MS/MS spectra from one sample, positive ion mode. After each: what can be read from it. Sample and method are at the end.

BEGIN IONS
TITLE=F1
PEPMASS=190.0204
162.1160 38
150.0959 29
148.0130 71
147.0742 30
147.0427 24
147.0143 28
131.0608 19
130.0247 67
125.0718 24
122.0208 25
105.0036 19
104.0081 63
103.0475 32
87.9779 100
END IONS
Mass differences fit HNCO to 147.0143. Formula: undetermined. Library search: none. Observed at 9.4 min.

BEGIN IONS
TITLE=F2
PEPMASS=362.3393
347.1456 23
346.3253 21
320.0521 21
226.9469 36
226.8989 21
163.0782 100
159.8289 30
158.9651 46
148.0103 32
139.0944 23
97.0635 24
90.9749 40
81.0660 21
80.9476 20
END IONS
Tentative composition C22H45NNaO+. This ion alone may not settle the call. Some main peaks are unassigned, so the spectrum may be mixed. Observed at 8.5 min.

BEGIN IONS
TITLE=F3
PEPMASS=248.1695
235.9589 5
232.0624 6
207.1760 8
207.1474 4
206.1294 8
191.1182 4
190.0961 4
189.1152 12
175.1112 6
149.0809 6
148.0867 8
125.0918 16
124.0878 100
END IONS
Tentative composition C12H19N6+. The selected precursor is its M+1 isotope peak. Observed at 7.9 min.

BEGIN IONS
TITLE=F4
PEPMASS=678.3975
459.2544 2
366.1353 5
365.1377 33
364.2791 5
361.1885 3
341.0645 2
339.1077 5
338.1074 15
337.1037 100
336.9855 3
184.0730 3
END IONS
Candidate ion formulas, none certain: C33H61NO11P+ (86% of fragment height). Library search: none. Observed at 6.2 min.

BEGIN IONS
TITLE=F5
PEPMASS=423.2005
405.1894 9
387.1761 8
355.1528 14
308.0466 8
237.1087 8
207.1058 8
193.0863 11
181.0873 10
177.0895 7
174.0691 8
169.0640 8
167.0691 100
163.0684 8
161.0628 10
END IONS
Tentative composition C22H31O8+. Observed at 3.0 min.
Annotated peaks: 167.0691 C9H11O3+; 169.0640 C12H9O+; 177.0895 C11H13O2+; 181.0873 C10H13O3+; 193.0863 C11H13O3+; 355.1528 C21H23O5+ (loss of CH8O3); 387.1761 C22H27O6+ (loss of 2 H2O); 405.1894 C22H29O7+ (loss of H2O)
Candidates for C22H30O8 [M+H]+, with the chance of each: 35% 5,5'-Dimethoxysecoisolariciresinol, COc1cc(CC(CO)C(CO)Cc2cc(OC)c(O)c(OC)c2)cc(OC)c1O; 65% something else

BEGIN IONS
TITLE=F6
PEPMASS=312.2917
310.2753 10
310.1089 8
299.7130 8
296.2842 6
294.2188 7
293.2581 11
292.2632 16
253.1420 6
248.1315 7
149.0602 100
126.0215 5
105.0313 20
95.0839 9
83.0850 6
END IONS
Tentative composition C19H38NO2+. Observed at 6.5 min.

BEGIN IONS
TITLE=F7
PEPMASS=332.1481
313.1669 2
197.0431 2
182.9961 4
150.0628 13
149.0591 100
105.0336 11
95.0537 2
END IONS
[M+NH4]+ of C18H18O5, probably Diethylene glycol dibenzoate, O=C(OCCOCCOC(=O)c1ccccc1)c1ccccc1. A better scan would help confirm this. Observed at 2.0 min.
Annotated peaks: 105.0336 C7H5O+ benzoyl; 149.0591 C9H9O2+ (*CCOC(=O)c1ccccc1)
Candidates for C18H18O5 [M+NH4]+, with the chance of each: 76% Diethylene glycol dibenzoate, O=C(OCCOCCOC(=O)c1ccccc1)c1ccccc1; 24% something else

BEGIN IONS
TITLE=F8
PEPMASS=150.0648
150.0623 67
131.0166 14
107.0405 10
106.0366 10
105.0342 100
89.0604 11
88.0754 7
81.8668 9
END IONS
Tentative composition C7H8N3O+. A better scan would help confirm this. Observed at 2.8 min.

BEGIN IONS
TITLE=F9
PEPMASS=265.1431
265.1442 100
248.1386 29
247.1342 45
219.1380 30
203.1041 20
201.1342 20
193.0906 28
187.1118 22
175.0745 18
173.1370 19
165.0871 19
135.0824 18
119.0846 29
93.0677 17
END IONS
The ion is C15H21O4+. Observed at 2.2 min.

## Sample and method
Organism: Homo sapiens
Acquired on: impact
Sample metadata: time: day 18; method: C18 reverse phase, ESI positive, Maxis Impact HD; clinical group: healthy; extract: ethanol-water (9:1); material: feces
Dataset: Malawi Legume Study
MassIVE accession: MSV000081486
